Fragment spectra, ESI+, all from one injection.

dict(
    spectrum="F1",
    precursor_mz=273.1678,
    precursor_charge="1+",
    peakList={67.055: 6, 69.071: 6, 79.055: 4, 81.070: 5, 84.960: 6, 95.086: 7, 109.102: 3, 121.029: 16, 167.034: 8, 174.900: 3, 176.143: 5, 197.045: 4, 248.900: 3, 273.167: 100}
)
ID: Tentative composition C12H26NaO5+. This ion alone may not settle the call. Retention time: 2.5 min.

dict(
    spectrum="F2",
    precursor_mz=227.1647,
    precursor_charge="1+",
    peakList={55.055: (54, "C4H7+"), 67.055: (71, "C5H7+"), 69.071: (60, "C5H9+"), 71.050: (41, "C4H7O+"), 81.070: (100, "C6H9+"), 83.086: (44, "C6H11+"), 90.977: 42, 93.070: (53, "C7H9+"), 95.086: (84, "C7H11+"), 107.086: (42, "C8H11+"), 109.102: (48, "C8H13+"), 121.101: (36, "C9H13+"), 208.075: 60, 209.153: 35}
)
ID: C13H23O3+; most likely C13H22O3 as [M+H]+. No structure assigned. A better scan would help confirm this. Retention time: 2.5 min.

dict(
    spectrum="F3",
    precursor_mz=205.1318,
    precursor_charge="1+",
    peakList={60.045: (19, "C2H6NO+"), 73.065: (17, "C4H9O+"), 84.045: (30, "C4H6NO+"), 96.045: (32, "C5H6NO+"), 97.029: 13, 98.060: (29, "C5H8NO+"), 113.964: 20, 115.964: 12, 126.055: 62, 138.055: 92, 144.066: 62, 178.120: (50, "C9H17NNaO+ loss of HCN"), 186.076: 16, 205.131: (100, "precursor")}
)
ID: Tentative composition C10H18N2NaO+. A better scan would help confirm this. Retention time: 2.5 min.

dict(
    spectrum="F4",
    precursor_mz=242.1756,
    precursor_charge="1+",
    peakList={55.055: (45, "C4H7+"), 57.071: (34, "C4H9+"), 67.055: (69, "C5H7+"), 69.070: (46, "C5H9+"), 71.050: (36, "C4H7O+"), 79.055: (46, "C6H7+"), 81.070: (100, "C6H9+"), 83.086: (34, "C6H11+"), 91.054: (35, "C7H7+"), 93.070: (48, "C7H9+"), 95.086: (96, "C7H11+"), 107.086: (42, "C8H11+"), 121.101: (33, "C9H13+"), 161.133: (38, "C12H17+ loss of CH7NO3")}
)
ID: C13H24NO3+; most likely C13H20O3 as [M+NH4]+. No structure assigned. Retention time: 2.5 min.

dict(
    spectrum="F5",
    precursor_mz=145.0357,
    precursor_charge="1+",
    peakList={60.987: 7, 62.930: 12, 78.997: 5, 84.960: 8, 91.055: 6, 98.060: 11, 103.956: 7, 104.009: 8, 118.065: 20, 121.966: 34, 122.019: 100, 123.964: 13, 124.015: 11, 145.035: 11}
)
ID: Not annotated. Retention time: 2.5 min.

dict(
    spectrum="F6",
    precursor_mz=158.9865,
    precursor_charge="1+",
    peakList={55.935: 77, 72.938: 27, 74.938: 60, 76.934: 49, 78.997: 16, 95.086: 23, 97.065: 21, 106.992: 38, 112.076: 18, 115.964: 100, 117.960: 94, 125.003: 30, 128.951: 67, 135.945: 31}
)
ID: Likely inorganic or metal-containing ion. Retention time: 2.5 min.

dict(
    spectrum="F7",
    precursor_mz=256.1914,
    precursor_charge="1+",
    peakList={55.055: (36, "C4H7+"), 57.071: (40, "C4H9+"), 67.055: (46, "C5H7+"), 69.070: (39, "C5H9+"), 79.055: (29, "C6H7+"), 81.070: (57, "C6H9+"), 83.086: (25, "C6H11+"), 93.070: (36, "C7H9+"), 95.086: (67, "C7H11+"), 107.086: (20, "C8H11+"), 109.101: (26, "C8H13+"), 121.101: (23, "C9H13+"), 239.158: 100, 240.195: 22}
)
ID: C14H26NO3+; most likely C14H22O3 as [M+NH4]+. No structure assigned. Retention time: 2.5 min.

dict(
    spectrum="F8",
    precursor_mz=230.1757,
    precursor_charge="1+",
    peakList={55.055: (20, "C4H7+"), 67.055: (35, "C5H7+"), 69.071: (38, "C5H9+"), 81.070: (44, "C6H9+"), 83.086: (29, "C6H11+"), 93.070: (25, "C7H9+"), 95.086: (34, "C7H11+"), 107.086: (21, "C8H11+"), 109.101: (20, "C8H13+"), 136.042: 29, 149.133: (20, "C11H17+ loss of CH7NO3"), 212.164: (100, "C12H22NO2+ loss of H2O"), 213.167: 20, 228.232: 28}
)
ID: Tentative composition C12H24NO3+. Retention time: 2.5 min.

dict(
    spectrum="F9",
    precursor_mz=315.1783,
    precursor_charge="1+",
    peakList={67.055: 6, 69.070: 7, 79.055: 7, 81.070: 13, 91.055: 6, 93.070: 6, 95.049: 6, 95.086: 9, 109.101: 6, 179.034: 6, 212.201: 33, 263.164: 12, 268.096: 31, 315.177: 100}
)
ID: Tentative composition C14H28NaO6+. This ion alone may not settle the call. Retention time: 2.5 min.

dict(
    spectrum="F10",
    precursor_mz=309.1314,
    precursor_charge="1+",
    peakList={59.050: (31, "C3H7O+"), 68.050: 6, 81.070: (7, "C6H9+"), 92.050: 8, 101.060: (29, "C5H9O2+"), 108.045: 17, 121.029: (11, "C7H5O2+"), 156.011: 14, 156.077: 19, 167.034: (7, "C8H7O4+"), 274.092: 15, 307.151: 12, 307.187: 6, 309.130: (100, "precursor")}
)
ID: C14H22NaO6+; most likely C14H22O6 as [M+Na]+. No structure assigned. This ion alone may not settle the call. Retention time: 2.5 min.

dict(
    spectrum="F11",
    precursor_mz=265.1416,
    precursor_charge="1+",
    peakList={55.055: (28, "C4H7+"), 57.071: (29, "C4H9+"), 59.050: (28, "C3H7O+"), 67.055: (38, "C5H7+"), 69.070: (46, "C5H9+"), 81.070: (53, "C6H9+"), 91.055: (26, "C7H7+"), 93.070: (45, "C7H9+"), 95.050: (28, "C6H7O+"), 95.086: (61, "C7H11+"), 105.070: (28, "C8H9+"), 107.086: (29, "C8H11+"), 247.169: 33, 265.140: (100, "precursor")}
)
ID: Tentative composition C13H22NaO4+. Retention time: 2.5 min.

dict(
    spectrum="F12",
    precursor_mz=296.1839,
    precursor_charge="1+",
    peakList={55.055: (44, "C4H7+"), 57.071: (44, "C4H9+"), 58.066: (83, "C3H8N+"), 67.055: (50, "C5H7+"), 69.071: (56, "C5H9+"), 79.055: (39, "C6H7+"), 81.070: (70, "C6H9+"), 83.086: (38, "C6H11+"), 93.070: (50, "C7H9+"), 95.086: (54, "C7H11+"), 109.101: (41, "C8H13+"), 121.101: (36, "C9H13+"), 123.081: (36, "C8H11O+"), 296.184: (100, "precursor")}
)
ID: Tentative composition C14H27NNaO4+. This ion alone may not settle the call. Retention time: 2.5 min.

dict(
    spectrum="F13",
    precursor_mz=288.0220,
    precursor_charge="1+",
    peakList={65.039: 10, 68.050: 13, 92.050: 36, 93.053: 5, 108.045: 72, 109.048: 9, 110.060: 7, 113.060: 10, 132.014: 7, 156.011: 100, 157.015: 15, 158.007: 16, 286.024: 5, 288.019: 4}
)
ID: By mass alone: 108.045 C6H6NO+, 68.050 C4H6N+, 65.039 C5H5+. Retention time: 2.5 min.

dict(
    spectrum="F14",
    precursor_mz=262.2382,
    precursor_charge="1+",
    peakList={56.050: (9, "C3H6N+"), 57.071: (9, "C4H9+"), 58.066: (5, "C3H8N+"), 69.070: (3, "C5H9+"), 74.061: (9, "C3H8NO+"), 88.076: (26, "C4H10NO+"), 93.070: (3, "C7H9+"), 95.086: (3, "C7H11+"), 118.086: (4, "C5H12NO2+"), 122.081: (6, "C4H12NO3+"), 214.216: (36, "C13H28NO+ loss of CH4O2"), 215.220: 5, 260.221: 3, 262.237: (100, "precursor")}
)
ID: [M+H]+ of C14H31NO3; a weak lead is N,N-bis(2-hydroxyethyl)decan-1-amine oxide, CCCCCCCCCC[N+]([O-])(CCO)CCO or something close to it. A better scan would help confirm this. Retention time: 2.5 min.
Ranked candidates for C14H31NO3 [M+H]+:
N,N-bis(2-hydroxyethyl)decan-1-amine oxide, CCCCCCCCCC[N+]([O-])(CCO)CCO, p=0.58
other, p=0.42

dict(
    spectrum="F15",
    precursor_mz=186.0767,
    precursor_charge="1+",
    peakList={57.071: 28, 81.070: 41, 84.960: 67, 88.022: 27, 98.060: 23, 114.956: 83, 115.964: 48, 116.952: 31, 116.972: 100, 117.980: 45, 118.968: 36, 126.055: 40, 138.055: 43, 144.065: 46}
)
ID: Tentative composition C8H12NO4+. This ion alone may not settle the call. Much of the strong signal is not assigned to this ion. Retention time: 2.5 min.

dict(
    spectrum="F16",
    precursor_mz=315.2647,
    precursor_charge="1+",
    peakList={67.055: (9, "C5H7+"), 69.070: (10, "C5H9+"), 79.055: (10, "C6H7+"), 81.070: (18, "C6H9+"), 91.055: (8, "C7H7+"), 93.070: (8, "C7H9+"), 95.086: (14, "C7H11+"), 155.143: (8, "C10H19O+"), 179.034: 9, 212.201: (100, "C13H26NO+"), 213.204: 16, 263.163: 13, 268.096: 34, 286.107: 7}
)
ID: C17H35N2O3+; most likely C17H34N2O3 as [M+H]+. No structure assigned. Retention time: 2.5 min.
Ranked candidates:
2-[3-(decanoylamino)propyl-dimethylazaniumyl]acetate, CCCCCCCCCC(=O)NCCC[N+](C)(C)CC(=O)[O-] as [M+H]+, p=0.30
carboxymethyl-[3-(decanoylamino)propyl]-dimethylazanium, CCCCCCCCCC(=O)NCCC[N+](C)(C)CC(=O)O as [M]+, p=0.14
other, p=0.56

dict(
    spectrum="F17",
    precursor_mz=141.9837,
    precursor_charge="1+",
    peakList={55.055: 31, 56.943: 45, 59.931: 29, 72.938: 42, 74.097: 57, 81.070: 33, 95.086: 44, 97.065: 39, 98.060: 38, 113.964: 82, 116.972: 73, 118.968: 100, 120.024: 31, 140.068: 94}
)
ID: Likely inorganic or metal-containing ion. A better scan would help confirm this. Retention time: 2.5 min.

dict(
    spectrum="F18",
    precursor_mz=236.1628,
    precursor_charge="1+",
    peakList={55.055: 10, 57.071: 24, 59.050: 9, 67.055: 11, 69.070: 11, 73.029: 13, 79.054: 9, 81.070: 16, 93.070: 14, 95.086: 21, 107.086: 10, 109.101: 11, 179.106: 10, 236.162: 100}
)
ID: By mass alone: 109.101 C8H13+, 107.086 C8H11+, 95.086 C7H11+, 81.070 C6H9+, 73.029 C3H5O2+, 69.070 C5H9+, 67.055 C5H7+, 59.050 C3H7O+, 57.071 C4H9+, 55.055 C4H7+. Retention time: 2.5 min.

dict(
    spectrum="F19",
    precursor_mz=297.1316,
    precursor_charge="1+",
    peakList={55.055: (10, "C4H7+"), 57.071: (14, "C4H9+"), 67.055: (12, "C5H7+"), 69.070: (13, "C5H9+"), 79.055: (9, "C6H7+"), 81.070: (20, "C6H9+"), 83.086: (7, "C6H11+"), 93.070: (13, "C7H9+"), 95.086: (19, "C7H11+"), 107.086: (7, "C8H11+"), 109.101: (8, "C8H13+"), 121.101: (7, "C9H13+"), 295.188: 9, 297.131: (100, "precursor")}
)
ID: Tentative composition C13H22NaO6+. This ion alone may not settle the call. Retention time: 2.5 min.

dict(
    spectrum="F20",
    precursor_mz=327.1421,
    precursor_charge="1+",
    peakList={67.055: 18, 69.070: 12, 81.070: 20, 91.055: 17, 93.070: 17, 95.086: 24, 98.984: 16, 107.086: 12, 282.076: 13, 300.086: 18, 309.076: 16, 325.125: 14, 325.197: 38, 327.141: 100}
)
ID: By mass alone: 107.086 C8H11+, 95.086 C7H11+, 93.070 C7H9+, 91.055 C7H7+, 81.070 C6H9+, 69.070 C5H9+, 67.055 C5H7+. Retention time: 2.6 min.

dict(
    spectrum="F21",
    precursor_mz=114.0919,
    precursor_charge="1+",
    peakList={68.050: (3, "C4H6N+ loss of C2H6O"), 69.034: (9, "C4H5O+ loss of C2H7N"), 69.070: (12, "C5H9+ loss of CH3NO"), 70.029: (2, "C3H4NO+ loss of C3H8"), 70.066: (3, "C4H8N+ loss of C2H4O"), 72.938: 9, 79.055: (8, "C6H7+ loss of H2O + NH3"), 89.002: 7, 90.001: 5, 90.948: 3, 96.081: (6, "C6H10N+ loss of H2O"), 97.065: (3, "C6H9O+ loss of NH3"), 98.008: 2, 114.091: (100, "precursor")}
)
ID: C6H12NO+; most likely C6H11NO as [M+H]+. No structure assigned. Retention time: 2.6 min.
Ranked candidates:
Caprolactam, OC1=NCCCCC1 as [M+H]+, p=0.39
Aminocaproic acid, NCCCCCC(=O)O as [M+H-H2O]+, p=0.15
other, p=0.46

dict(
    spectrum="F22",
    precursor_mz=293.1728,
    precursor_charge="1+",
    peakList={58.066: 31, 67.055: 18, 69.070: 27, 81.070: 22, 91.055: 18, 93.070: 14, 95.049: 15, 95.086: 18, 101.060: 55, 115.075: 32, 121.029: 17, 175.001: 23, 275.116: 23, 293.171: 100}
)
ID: By mass alone: 115.075 C6H11O2+, 101.060 C5H9O2+, 95.086 C7H11+, 95.049 C6H7O+, 93.070 C7H9+, 91.055 C7H7+, 81.070 C6H9+, 69.070 C5H9+, 67.055 C5H7+, 58.066 C3H8N+. Retention time: 2.6 min.

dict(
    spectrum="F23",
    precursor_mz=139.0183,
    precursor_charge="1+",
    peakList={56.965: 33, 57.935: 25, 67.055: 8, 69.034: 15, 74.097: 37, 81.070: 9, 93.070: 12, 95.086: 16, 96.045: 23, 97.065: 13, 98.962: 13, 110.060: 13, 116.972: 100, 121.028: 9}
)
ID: No annotation. Retention time: 2.6 min.

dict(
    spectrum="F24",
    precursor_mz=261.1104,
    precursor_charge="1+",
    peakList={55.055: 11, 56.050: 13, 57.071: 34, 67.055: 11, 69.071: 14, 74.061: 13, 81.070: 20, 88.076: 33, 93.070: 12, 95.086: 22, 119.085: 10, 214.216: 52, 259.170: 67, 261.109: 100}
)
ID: By mass alone: 119.085 C9H11+, 95.086 C7H11+, 93.070 C7H9+, 88.076 C4H10NO+, 81.070 C6H9+, 74.061 C3H8NO+, 69.071 C5H9+, 67.055 C5H7+, 57.071 C4H9+, 56.050 C3H6N+, 55.055 C4H7+. Retention time: 2.6 min.

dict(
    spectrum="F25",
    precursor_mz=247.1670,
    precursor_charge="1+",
    peakList={55.055: (12, "C4H7+"), 57.071: (17, "C4H9+"), 67.055: (11, "C5H7+"), 69.070: (10, "C5H9+"), 70.066: (17, "C4H8N+"), 81.071: (17, "C6H9+"), 83.086: (10, "C6H11+"), 88.076: 24, 93.070: (18, "C7H9+"), 95.086: (14, "C7H11+"), 106.086: 10, 124.087: (100, "C6H10N3+"), 227.183: 26, 247.168: (20, "precursor")}
)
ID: Tentative composition C12H19N6+. A better scan would help confirm this. Retention time: 2.6 min.

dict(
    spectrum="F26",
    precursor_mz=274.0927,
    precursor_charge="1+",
    peakList={57.071: (25, "C4H9+"), 60.045: (25, "C2H6NO+"), 67.055: (34, "C5H7+"), 69.071: (42, "C5H9+"), 81.070: (33, "C6H9+"), 88.076: (27, "C4H10NO+"), 95.086: (29, "C7H11+"), 97.065: (24, "C6H9O+"), 115.075: (21, "C6H11O2+"), 121.029: (100, "C7H5O2+"), 121.101: (21, "C9H13+"), 167.034: (41, "C8H7O4+"), 197.045: (31, "C9H9O5+ loss of C2H7NO2"), 274.091: (47, "precursor")}
)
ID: [M+H-H2O]+ of C11H17NO8; a weak lead is 5-N-Acetyl-2-deoxy-2,3-didehydro-neuraminic acid, CC(=O)NC1C(O)C=C(C(=O)O)OC1C(O)C(O)CO or something close to it. Retention time: 2.6 min.
Ranked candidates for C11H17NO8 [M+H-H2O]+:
5-N-Acetyl-2-deoxy-2,3-didehydro-neuraminic acid, CC(=O)NC1C(O)C=C(C(=O)O)OC1C(O)C(O)CO, p=0.43
CC(=O)NC1C2CC(O)(OC1C(O)C(O)CO)C(=O)O2, p=0.06
other, p=0.51

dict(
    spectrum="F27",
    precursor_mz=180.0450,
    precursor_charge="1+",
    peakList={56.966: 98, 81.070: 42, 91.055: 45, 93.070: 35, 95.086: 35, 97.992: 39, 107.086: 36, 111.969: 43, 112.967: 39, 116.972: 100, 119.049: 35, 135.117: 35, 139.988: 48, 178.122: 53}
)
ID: Unassigned. Retention time: 2.6 min.

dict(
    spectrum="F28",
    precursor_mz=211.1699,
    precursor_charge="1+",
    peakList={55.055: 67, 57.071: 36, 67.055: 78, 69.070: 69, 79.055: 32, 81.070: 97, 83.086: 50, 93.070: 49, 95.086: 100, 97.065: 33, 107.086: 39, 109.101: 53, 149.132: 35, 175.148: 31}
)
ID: By mass alone: 149.132 C11H17+, 109.101 C8H13+, 107.086 C8H11+, 97.065 C6H9O+, 95.086 C7H11+, 93.070 C7H9+, 83.086 C6H11+, 81.070 C6H9+, 79.055 C6H7+, 69.070 C5H9+, 67.055 C5H7+, 57.071 C4H9+, 55.055 C4H7+. Retention time: 2.6 min.

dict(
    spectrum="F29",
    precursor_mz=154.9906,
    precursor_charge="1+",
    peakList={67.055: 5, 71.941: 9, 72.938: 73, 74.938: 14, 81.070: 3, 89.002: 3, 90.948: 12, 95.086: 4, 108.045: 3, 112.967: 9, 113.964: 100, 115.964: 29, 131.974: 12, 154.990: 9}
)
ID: Likely inorganic or metal-containing ion. Retention time: 2.6 min.

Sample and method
Acquired on: Q Exactive
Study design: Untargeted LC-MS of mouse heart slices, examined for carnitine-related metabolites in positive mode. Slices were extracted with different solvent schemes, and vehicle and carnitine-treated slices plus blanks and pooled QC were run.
Run type: blank
Method: C8 column, positive mode, Q Exactive
Study: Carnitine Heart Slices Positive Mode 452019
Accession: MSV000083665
